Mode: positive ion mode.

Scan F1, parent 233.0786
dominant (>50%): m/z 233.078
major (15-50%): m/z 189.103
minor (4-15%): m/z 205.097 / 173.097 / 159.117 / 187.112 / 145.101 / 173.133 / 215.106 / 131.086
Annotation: Tentative composition C11H14NaO4+. Retention 5.8 min.

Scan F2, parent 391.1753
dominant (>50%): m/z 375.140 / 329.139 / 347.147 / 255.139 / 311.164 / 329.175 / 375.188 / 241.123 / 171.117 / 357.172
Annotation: Ion C21H27O7+, likely [M+H]+ of C21H26O7; structure open. Retention 5.9 min.
Peak formulas, by exact mass: m/z 171.117 C13H15+; m/z 241.123 C16H17O2+; m/z 255.139 C17H19O2+; m/z 311.164 C20H23O3+ loss of CH4O4; m/z 329.139 C19H21O5+ loss of C2H6O2; m/z 329.175 C20H25O4+ loss of CH2O3

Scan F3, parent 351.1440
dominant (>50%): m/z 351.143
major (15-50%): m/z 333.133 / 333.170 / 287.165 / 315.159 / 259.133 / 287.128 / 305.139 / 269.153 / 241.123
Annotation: Ion C18H23O7+, likely [M+H]+ of C18H22O7; structure open. Retention 5.9 min.
Peak formulas, by exact mass: m/z 241.123 C16H17O2+; m/z 259.133 C16H19O3+ loss of C2H4O4; m/z 287.128 C17H19O4+ loss of CH2O2 + H2O; m/z 305.139 C17H21O5+ loss of CH2O2; m/z 333.133 C18H21O6+ loss of H2O; m/z 351.143 C18H23O7+ precursor

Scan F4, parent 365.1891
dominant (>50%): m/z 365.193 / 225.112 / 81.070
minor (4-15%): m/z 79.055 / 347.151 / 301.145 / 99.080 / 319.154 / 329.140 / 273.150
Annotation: Probably not a sample metabolite as such: calcium adduct ion, CaC13H33N4O3S+. Retention 5.9 min.

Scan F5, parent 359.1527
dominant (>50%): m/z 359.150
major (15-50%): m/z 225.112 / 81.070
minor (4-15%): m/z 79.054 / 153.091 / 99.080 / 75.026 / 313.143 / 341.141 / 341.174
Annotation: Ranked ion formulas (unconfirmed): C17H27O6S+ (score 0.89, explains 84%). The first would be C17H26O6S as [M+H]+. Assuming C17H27O6S+: fragments: 225.112 C12H17O4+, 153.091 C9H13O2+, 99.080 C6H11O+, 81.070 C6H9+, 79.054 C6H7+, 75.026 C3H7S+. Retention 5.9 min.

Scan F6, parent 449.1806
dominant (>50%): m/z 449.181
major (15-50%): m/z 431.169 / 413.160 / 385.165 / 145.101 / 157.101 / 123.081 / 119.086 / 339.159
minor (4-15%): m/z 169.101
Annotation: The ion is C23H29O9+. Retention 5.9 min.
Peak formulas, by exact mass: m/z 119.086 C9H11+; m/z 123.081 C8H11O+; m/z 145.101 C11H13+; m/z 157.101 C12H13+; m/z 169.101 C13H13+; m/z 339.159 C21H23O4+; m/z 385.165 C22H25O6+ loss of CH2O2 + H2O; m/z 413.160 C23H25O7+ loss of 2 H2O; m/z 449.181 C23H29O9+ precursor

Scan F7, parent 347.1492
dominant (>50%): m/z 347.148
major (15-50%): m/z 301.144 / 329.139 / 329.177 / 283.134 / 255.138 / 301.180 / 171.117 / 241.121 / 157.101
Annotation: Ion C19H23O6+, likely [M+H]+ of C19H22O6; structure open. Retention 6.0 min.
Peak formulas, by exact mass: m/z 157.101 C12H13+; m/z 171.117 C13H15+; m/z 255.138 C17H19O2+ loss of C2H4O4; m/z 301.144 C18H21O4+ loss of CH2O2; m/z 329.139 C19H21O5+ loss of H2O; m/z 347.148 C19H23O6+ precursor
Ranked candidates for C19H22O6 [M+H]+: Gibberellic acid, C=C1CC23CC1(O)CCC2C12C=CC(O)C(C)(C(=O)O1)C2C3C(=O)O: 17%; Ponalactone A, CC(C)C1OC(=O)C=C2C1=CC1OC(=O)C3(C)C(O)C4OC4C2(C)C13: 6%; none of these: 77%

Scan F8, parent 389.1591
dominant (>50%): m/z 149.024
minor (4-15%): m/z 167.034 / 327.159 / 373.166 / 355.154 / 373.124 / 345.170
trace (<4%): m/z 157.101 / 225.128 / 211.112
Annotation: Tentative composition C21H25O7+. A better scan would help confirm this. Retention 6.0 min.
Peak formulas, by exact mass: m/z 149.024 C8H5O3+; m/z 167.034 C8H7O4+; m/z 327.159 C20H23O4+ loss of CH2O3; m/z 345.170 C20H25O5+ loss of CO2

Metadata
Source given for the study: environmental samples
Mass spectrometer: Q Exactive
Material: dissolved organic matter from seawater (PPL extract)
Extract: solid phase extraction (PPL), methanol
Method: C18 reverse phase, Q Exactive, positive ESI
Project: Lab ETNP 2017 and 2018
